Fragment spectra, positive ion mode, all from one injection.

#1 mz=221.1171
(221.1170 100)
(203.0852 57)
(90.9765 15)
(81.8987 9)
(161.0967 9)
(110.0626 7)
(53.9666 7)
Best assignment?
Best ion formula, uncertain: C13H17O3+. Possibly formed in the source. Observed at 0.6 min. Energy setting: 21.

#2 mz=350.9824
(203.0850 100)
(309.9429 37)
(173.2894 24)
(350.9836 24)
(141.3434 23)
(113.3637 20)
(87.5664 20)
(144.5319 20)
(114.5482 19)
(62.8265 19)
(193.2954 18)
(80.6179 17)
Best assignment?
Likely inorganic or metal-containing ion. A better scan would help confirm this. Estimated probability 0.78. Observed at 0.6 min. Energy setting: 21.

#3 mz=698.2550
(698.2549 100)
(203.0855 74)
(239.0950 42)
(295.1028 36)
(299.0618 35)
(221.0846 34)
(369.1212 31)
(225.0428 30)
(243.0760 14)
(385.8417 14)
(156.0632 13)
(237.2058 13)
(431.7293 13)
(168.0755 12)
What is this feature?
Likely siloxane background ion. A better scan would help confirm this. Estimated probability 0.93. Observed at 0.7 min. Energy setting: 21.

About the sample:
Organism or sample type: Homo sapiens; human cytomegalovirus
Acquired on: Thermo Orbitrap Exploris 240
Study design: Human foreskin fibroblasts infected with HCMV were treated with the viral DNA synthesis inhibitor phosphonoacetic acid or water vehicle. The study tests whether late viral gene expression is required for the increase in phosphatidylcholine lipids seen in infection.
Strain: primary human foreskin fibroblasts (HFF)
Material: cultured primary fibroblast cells
Time: 72 hours post infection
Treatment: HCMV infection with vehicle (water)
Method: positive mode, reversed phase C18
Project: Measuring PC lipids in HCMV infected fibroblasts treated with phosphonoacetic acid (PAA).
